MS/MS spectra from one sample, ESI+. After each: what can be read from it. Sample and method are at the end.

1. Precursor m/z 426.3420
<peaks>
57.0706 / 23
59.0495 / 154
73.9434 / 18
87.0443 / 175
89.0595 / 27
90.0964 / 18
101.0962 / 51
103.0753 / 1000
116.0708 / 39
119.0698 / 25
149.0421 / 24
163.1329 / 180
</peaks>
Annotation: No formula scored well. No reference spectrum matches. tR 6.8 min.

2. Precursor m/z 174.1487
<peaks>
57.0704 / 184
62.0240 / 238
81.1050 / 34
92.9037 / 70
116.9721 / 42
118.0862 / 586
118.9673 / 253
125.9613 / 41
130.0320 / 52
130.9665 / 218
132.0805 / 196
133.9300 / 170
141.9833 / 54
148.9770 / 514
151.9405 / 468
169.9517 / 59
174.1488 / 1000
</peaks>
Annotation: Likely formula C9H19NO2 ([M+H]+, ion C9H20NO2+). tR 6.9 min.

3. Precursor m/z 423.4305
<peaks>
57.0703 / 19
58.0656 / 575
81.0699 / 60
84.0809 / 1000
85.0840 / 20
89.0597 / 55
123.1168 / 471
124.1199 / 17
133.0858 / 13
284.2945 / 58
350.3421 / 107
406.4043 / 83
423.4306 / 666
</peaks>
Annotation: [M+H]+ of C27H54N2O; probably N-(2,2,6,6-tetramethylpiperidin-4-yl)octadecanamide, CCCCCCCCCCCCCCCCCC(=O)NC1CC(C)(C)NC(C)(C)C1 or a near isomer. Class: Fatty Acyls. (p = 0.78). tR 7.1 min.
Fragment ions: 58.0656 C3H8N+ | 81.0699 C6H9+ | 84.0809 C5H10N+ | 123.1168 C9H15+ | 284.2945 C18H38NO+ | 350.3421 C23H44NO+ (C4H11N lost) | 406.4043 C27H52NO+ (NH3 lost) | 423.4306 C27H55N2O+ precursor
Candidates for C27H54N2O [M+H]+, with the chance of each: N-(2,2,6,6-tetramethylpiperidin-4-yl)octadecanamide, CCCCCCCCCCCCCCCCCC(=O)NC1CC(C)(C)NC(C)(C)C1 (0.78) | other (0.22)

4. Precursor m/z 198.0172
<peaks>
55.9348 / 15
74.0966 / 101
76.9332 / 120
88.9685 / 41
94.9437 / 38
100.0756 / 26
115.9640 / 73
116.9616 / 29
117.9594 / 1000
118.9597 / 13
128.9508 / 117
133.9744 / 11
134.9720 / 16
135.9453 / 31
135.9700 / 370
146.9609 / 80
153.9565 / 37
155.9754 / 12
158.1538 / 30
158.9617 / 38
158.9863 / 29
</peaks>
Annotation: Reads as inorganic or metal-containing ion. (p = 0.80). tR 7.2 min.

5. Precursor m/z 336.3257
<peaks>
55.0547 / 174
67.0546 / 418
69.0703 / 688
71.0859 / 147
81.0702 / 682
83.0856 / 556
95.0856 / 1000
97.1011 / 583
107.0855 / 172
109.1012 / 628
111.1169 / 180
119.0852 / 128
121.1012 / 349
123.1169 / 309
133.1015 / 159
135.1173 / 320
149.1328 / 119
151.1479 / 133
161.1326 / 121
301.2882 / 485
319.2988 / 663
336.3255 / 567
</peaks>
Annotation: Tentatively the lipid FA 22:2 amide (C22H41NO, [M+H]+). (p = 0.91). tR 7.2 min.
Fragment ions: 55.0547 C4H7+ | 67.0546 C5H7+ | 69.0703 C5H9+ | 71.0859 C5H11+ | 81.0702 C6H9+ | 83.0856 C6H11+ | 95.0856 C7H11+ | 97.1011 C7H13+ | 107.0855 C8H11+ | 109.1012 C8H13+ | 111.1169 C8H15+ | 119.0852 C9H11+ | 121.1012 C9H13+ | 123.1169 C9H15+ | 133.1015 C10H13+ | 135.1173 C10H15+ | 149.1328 C11H17+ | 151.1479 C11H19+ | 161.1326 C12H17+ | 301.2882 C22H37+ (H2O + NH3 lost) | 319.2988 C22H39O+ (NH3 lost) | 336.3255 C22H42NO+ precursor

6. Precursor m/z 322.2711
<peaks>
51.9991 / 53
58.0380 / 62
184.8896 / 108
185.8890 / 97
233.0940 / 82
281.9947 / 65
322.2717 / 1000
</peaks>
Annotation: Composition C18H37NNaO2+; not identified further. This ion alone may not settle the call. tR 7.3 min.

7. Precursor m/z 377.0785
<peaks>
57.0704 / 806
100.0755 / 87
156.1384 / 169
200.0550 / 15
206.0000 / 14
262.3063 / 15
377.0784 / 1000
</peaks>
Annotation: No formula scored well. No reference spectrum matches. tR 7.6 min.

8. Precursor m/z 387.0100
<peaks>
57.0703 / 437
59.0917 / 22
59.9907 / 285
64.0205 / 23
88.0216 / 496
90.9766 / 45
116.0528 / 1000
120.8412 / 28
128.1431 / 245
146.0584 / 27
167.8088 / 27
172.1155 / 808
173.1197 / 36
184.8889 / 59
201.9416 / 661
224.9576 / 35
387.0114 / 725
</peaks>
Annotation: No formula scored well. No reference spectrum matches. tR 7.9 min.

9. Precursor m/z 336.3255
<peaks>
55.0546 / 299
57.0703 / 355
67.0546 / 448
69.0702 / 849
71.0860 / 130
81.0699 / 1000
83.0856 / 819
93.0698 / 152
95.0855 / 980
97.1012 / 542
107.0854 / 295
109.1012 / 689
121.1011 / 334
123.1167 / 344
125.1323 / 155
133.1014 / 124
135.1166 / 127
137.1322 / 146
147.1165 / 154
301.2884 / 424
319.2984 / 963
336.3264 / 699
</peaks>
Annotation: Tentatively the lipid FA 22:2 amide (C22H41NO, [M+H]+). (p = 0.91). tR 7.9 min.
Fragment ions: 55.0546 C4H7+ | 57.0703 C4H9+ | 67.0546 C5H7+ | 69.0702 C5H9+ | 71.0860 C5H11+ | 81.0699 C6H9+ | 83.0856 C6H11+ | 93.0698 C7H9+ | 95.0855 C7H11+ | 97.1012 C7H13+ | 107.0854 C8H11+ | 109.1012 C8H13+ | 121.1011 C9H13+ | 123.1167 C9H15+ | 125.1323 C9H17+ | 133.1014 C10H13+ | 135.1166 C10H15+ | 137.1322 C10H17+ | 147.1165 C11H15+ | 301.2884 C22H37+ (H2O + NH3 lost) | 319.2984 C22H39O+ (NH3 lost) | 336.3264 C22H42NO+ precursor

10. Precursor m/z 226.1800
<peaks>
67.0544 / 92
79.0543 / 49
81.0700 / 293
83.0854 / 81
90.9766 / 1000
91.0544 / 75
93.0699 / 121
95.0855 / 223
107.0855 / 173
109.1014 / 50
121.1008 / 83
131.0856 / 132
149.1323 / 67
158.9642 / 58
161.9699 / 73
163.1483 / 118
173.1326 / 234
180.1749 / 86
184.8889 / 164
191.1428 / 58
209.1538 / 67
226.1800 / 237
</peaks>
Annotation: Composition C13H24NO2+; not identified further. (p = 1.00). tR 8.2 min.
Fragment ions: 67.0544 C5H7+ | 79.0543 C6H7+ | 81.0700 C6H9+ | 83.0854 C6H11+ | 91.0544 C7H7+ | 93.0699 C7H9+ | 95.0855 C7H11+ | 107.0855 C8H11+ | 109.1014 C8H13+ | 121.1008 C9H13+ | 131.0856 C10H11+ (C3H13NO2 lost) | 149.1323 C11H17+ (C2H7NO2 lost) | 163.1483 C12H19+ (CH5NO2 lost) | 173.1326 C13H17+ (2 H2O + NH3 lost) | 180.1749 C12H22N+ (CH2O2 lost) | 191.1428 C13H19O+ (H2O + NH3 lost) | 209.1538 C13H21O2+ (NH3 lost) | 226.1800 C13H24NO2+ precursor

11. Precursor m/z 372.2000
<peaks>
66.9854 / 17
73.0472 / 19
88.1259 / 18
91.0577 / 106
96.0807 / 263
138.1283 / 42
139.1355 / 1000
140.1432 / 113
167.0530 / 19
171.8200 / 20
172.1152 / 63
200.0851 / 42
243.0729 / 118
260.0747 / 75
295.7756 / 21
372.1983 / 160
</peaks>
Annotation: No formula scored well. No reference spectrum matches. tR 8.2 min.

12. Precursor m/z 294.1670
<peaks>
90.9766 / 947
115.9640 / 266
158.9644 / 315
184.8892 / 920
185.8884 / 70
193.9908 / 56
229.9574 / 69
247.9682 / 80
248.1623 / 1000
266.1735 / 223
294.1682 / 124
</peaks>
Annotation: Losses from the precursor: CO to 266.1735, CH2O2 to 248.1623. No formula scored well. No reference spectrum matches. tR 8.3 min.

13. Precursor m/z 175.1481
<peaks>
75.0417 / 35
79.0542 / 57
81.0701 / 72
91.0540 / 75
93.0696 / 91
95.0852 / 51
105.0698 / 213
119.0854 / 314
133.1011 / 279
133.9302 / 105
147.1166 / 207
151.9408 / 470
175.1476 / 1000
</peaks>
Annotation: Composition C13H19+; not identified further. (p = 1.00). tR 8.3 min.
Fragment ions: 79.0542 C6H7+ (C7H12 lost) | 81.0701 C6H9+ (C7H10 lost) | 91.0540 C7H7+ (C6H12 lost) | 93.0696 C7H9+ (C6H10 lost) | 95.0852 C7H11+ (C6H8 lost) | 105.0698 C8H9+ (C5H10 lost) | 119.0854 C9H11+ (C4H8 lost) | 133.1011 C10H13+ (C3H6 lost) | 147.1166 C11H15+ (C2H4 lost) | 175.1476 C13H19+ precursor

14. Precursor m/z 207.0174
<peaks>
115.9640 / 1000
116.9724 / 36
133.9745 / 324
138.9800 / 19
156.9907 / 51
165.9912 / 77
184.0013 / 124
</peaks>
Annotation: Reads as inorganic or metal-containing ion. (p = 0.80). tR 8.8 min.

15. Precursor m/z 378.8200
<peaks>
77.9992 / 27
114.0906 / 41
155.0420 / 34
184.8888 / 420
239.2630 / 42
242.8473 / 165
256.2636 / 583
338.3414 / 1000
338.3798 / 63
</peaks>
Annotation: Reads as inorganic or metal-containing ion. This scan alone may not settle the call. (p = 0.78). tR 8.9 min.

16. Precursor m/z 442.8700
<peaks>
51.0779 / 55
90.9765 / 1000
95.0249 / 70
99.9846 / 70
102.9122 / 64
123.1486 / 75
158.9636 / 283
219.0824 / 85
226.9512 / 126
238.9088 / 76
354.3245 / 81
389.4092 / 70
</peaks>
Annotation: Reads as inorganic or metal-containing ion. (p = 0.80). tR 9.0 min.

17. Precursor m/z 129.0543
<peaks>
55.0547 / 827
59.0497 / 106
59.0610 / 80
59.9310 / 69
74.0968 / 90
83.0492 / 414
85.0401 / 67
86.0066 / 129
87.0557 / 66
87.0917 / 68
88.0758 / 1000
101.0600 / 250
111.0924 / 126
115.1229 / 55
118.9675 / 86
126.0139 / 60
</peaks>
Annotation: Composition C6H9O3+; not identified further. This scan alone may not settle the call. (p = 0.97). tR 9.1 min.
Fragment ions: 55.0547 C4H7+ (C2H2O3 lost) | 59.0497 C3H7O+ (C3H2O2 lost) | 83.0492 C5H7O+ (CH2O2 lost) | 101.0600 C5H9O2+ (CO lost)
Candidates, with the chance of each: adipic acid, O=C(O)CCCCC(=O)O as [M+H-H2O]+ (0.30) | Sotolon, CC1=C(O)C(=O)OC1C as [M+H]+ (0.07) | other (0.63)

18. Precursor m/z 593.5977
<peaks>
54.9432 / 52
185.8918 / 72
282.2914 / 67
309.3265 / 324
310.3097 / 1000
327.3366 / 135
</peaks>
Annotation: [M+H]+ of C38H76N2O2; probably CCCCCCCCCCCCCCCCCC(=O)NCCNC(=O)CCCCCCCCCCCCCCCCC or a near isomer. Class: Fatty Acyls. (p = 0.74). tR 9.7 min.
Fragment ions: 309.3265 C20H41N2+ | 310.3097 C20H40NO+ | 327.3366 C20H43N2O+
Candidates for C38H76N2O2 [M+H]+, with the chance of each: CCCCCCCCCCCCCCCCCC(=O)NCCNC(=O)CCCCCCCCCCCCCCCCC (0.74) | other (0.26)

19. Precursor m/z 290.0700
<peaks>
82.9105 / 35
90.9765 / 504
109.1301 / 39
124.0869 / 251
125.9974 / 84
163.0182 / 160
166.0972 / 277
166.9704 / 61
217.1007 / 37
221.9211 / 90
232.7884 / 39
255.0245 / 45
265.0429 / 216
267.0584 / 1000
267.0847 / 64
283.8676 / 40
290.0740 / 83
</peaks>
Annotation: No formula scored well. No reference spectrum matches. tR 11.8 min.

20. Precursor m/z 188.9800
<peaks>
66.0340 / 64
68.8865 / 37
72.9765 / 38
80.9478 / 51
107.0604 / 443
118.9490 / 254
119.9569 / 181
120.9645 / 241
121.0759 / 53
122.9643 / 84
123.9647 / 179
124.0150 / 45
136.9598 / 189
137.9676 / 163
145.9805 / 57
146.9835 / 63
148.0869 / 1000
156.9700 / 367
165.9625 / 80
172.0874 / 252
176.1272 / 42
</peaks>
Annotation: Reads as inorganic or metal-containing ion. This scan alone may not settle the call. (p = 0.78). tR 11.9 min.

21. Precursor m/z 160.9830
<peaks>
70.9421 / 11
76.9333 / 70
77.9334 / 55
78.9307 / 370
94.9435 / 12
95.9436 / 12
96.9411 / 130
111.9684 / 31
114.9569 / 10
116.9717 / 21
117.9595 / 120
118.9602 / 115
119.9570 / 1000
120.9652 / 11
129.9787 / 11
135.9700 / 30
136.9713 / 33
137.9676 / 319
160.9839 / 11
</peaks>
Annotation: Reads as inorganic or metal-containing ion. (p = 0.80). tR 11.9 min.

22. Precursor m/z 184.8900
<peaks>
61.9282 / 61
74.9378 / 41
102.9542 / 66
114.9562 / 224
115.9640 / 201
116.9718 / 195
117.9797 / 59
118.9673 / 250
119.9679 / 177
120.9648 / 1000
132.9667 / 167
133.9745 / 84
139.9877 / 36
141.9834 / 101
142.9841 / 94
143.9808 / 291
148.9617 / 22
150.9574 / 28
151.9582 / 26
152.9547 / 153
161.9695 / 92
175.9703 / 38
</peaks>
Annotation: Reads as inorganic or metal-containing ion. (p = 0.80). tR 11.9 min.

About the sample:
Acquired on: Q Exactive
Run type: blank
Study: ONR Primary - Rat - fecal
